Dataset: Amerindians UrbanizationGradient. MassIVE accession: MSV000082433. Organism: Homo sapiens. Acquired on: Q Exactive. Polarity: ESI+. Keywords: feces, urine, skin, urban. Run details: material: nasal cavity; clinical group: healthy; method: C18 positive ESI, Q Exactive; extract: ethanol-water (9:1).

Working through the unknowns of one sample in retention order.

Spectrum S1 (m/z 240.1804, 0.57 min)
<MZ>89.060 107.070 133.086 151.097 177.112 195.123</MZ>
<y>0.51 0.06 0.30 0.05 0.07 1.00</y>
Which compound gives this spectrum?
[M+NH4]+ of C10H22O5, probably 3,6,9,12-Tetraoxatetradecan-1-ol, CCOCCOCCOCCOCCO. Class: Organooxygen compounds.
Peak formulas, by exact mass: 89.060 = C4H9O2+ | 107.070 = C4H11O3+ (*OCCOCCO) | 151.097 = C6H15O4+ (*OCCOCCOCCO) | 177.112 = C8H17O4+ | 195.123 = C8H19O5+
Chance of each structure for C10H22O5 [M+NH4]+: 0.73 3,6,9,12-Tetraoxatetradecan-1-ol, CCOCCOCCOCCOCCO | 0.27 not listed

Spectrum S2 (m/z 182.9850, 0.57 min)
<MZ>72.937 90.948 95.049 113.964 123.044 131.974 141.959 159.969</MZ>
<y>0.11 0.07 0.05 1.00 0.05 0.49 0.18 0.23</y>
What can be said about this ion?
Reads as inorganic or metal-containing ion.

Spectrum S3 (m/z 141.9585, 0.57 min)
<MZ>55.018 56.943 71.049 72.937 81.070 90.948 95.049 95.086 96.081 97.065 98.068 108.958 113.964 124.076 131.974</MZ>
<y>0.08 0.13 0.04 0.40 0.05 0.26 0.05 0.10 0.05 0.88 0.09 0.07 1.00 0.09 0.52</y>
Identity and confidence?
Probably not a sample metabolite as such: iron adduct ion, FeC3H4NO2+.

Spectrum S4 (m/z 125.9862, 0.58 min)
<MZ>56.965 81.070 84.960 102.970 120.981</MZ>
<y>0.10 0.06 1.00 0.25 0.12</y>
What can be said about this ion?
Probably not a sample metabolite as such: calcium adduct ion, CaC3H4NO2+.

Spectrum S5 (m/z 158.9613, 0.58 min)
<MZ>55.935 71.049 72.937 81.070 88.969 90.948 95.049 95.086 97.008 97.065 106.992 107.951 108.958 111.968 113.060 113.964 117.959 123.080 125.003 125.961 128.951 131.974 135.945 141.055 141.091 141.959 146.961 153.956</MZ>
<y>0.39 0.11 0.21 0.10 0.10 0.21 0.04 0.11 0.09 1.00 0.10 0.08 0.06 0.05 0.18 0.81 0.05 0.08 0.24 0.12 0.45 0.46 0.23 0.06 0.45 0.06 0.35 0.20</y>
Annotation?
Reads as inorganic or metal-containing ion.

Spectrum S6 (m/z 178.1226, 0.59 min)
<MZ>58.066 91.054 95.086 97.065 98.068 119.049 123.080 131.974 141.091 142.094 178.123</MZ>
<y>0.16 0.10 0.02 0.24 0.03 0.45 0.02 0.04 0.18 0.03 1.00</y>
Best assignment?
[M]+ of C11H16NO; best candidate, uncertain: trimethyl(phenacyl)azanium, C[N+](C)(C)CC(=O)c1ccccc1.
Peak formulas, by exact mass: 58.066 = C3H8N+ | 91.054 = C7H7+ | 95.086 = C7H11+ | 97.065 = C6H9O+ | 119.049 = C8H7O+ | 178.123 = C11H16NO+ (precursor)
Chance of each structure for C11H16NO [M]+: 0.69 trimethyl(phenacyl)azanium, C[N+](C)(C)CC(=O)c1ccccc1 | 0.31 not listed

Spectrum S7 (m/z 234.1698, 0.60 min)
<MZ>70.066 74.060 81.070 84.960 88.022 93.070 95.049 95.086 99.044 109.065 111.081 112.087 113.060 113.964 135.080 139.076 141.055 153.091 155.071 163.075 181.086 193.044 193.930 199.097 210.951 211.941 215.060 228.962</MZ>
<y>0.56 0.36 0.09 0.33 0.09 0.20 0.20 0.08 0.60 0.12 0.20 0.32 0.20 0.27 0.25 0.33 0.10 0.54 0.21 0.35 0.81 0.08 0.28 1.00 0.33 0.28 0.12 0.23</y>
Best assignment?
Best ion formula, uncertain: C11H24NO4+. This scan alone may not settle the call.

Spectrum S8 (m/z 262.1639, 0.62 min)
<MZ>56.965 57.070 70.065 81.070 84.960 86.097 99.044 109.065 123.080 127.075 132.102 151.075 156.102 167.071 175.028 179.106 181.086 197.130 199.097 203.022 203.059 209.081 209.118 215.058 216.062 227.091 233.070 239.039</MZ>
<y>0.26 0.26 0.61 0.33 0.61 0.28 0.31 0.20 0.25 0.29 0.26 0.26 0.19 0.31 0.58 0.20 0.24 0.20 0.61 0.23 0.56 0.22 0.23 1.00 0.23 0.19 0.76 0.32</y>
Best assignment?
Best ion formula, uncertain: C12H24NO5+.

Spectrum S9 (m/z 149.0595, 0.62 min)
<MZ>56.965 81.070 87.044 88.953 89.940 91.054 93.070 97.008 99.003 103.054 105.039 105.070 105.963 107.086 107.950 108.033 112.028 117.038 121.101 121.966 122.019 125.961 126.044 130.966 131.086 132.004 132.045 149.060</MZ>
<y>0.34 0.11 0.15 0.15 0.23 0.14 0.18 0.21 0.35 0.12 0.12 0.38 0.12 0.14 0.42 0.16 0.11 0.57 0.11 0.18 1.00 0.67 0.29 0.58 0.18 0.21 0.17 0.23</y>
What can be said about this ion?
Best ion formula, uncertain: C9H9O2+. Some main peaks are unassigned, so the spectrum may be mixed.

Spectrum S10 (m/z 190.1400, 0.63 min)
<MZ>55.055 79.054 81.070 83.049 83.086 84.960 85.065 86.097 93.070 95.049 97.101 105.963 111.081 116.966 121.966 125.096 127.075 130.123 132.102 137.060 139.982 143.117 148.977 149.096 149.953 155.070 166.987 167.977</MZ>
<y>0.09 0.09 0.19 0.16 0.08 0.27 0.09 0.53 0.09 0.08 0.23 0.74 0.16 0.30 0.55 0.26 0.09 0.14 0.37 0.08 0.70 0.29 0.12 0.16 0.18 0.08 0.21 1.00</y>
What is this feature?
Not annotated.

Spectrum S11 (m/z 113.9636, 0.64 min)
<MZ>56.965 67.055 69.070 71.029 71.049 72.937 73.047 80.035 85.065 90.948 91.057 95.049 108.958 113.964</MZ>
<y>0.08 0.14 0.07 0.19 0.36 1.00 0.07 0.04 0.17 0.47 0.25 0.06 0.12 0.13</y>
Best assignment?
Unassigned.

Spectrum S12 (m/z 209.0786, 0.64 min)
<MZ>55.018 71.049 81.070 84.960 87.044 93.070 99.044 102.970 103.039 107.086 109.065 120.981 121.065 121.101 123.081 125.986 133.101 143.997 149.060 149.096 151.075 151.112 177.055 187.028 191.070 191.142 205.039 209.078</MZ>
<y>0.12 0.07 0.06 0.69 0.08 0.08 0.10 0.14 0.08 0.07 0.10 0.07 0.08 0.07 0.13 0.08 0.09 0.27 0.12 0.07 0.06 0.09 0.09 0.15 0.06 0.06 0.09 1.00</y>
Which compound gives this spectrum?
The ion is C9H14NaO4+. This ion alone may not settle the call.

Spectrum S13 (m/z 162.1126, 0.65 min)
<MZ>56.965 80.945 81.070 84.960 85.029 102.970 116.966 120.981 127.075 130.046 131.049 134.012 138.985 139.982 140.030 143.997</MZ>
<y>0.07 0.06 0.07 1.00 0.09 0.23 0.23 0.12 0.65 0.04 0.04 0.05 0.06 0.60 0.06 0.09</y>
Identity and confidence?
C7H16NO3+; most likely C7H12O3 as [M+NH4]+. No structure assigned. Some main peaks are unassigned, so the spectrum may be mixed.

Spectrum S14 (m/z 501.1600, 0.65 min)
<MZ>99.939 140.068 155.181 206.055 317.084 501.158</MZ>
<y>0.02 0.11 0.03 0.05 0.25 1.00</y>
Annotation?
C20H30NaO13+; most likely C20H30O13 as [M+Na]+. No structure assigned. This scan alone may not settle the call.
Peak formulas, by exact mass: 155.181 = C11H23+ | 206.055 = C9H11NaO4+• | 317.084 = C11H18NaO9+ | 501.158 = C20H30NaO13+ (precursor)

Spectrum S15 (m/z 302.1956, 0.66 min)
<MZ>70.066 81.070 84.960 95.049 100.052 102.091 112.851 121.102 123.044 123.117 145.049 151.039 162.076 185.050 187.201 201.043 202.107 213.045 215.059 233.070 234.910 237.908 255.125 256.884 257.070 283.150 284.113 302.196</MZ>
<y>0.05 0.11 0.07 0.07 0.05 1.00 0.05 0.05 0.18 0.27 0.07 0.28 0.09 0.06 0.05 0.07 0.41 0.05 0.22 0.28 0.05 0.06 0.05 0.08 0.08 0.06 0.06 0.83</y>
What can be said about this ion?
C15H28NO5+; most likely C15H27NO5 as [M+H]+. No structure assigned.
Peak formulas, by exact mass: 70.066 = C4H8N+ | 81.070 = C6H9+ | 95.049 = C6H7O+ | 102.091 = C5H12NO+ | 123.044 = C7H7O2+ | 123.117 = C9H15+ | 145.049 = C6H9O4+ | 151.039 = C8H7O3+ | 162.076 = C6H12NO4+ | 202.107 = C9H16NO4+ | 302.196 = C15H28NO5+ (precursor)
Chance of each structure for C15H27NO5 [M+H]+: 0.23 CC1(C)CC(OC(=O)CCC(=O)O)CC(C)(C)N1CCO | 0.03 CC1(C)CC(O)CC(C)(C)N1C(CCCC(=O)O)C(=O)O (in silico) | 0.74 not listed
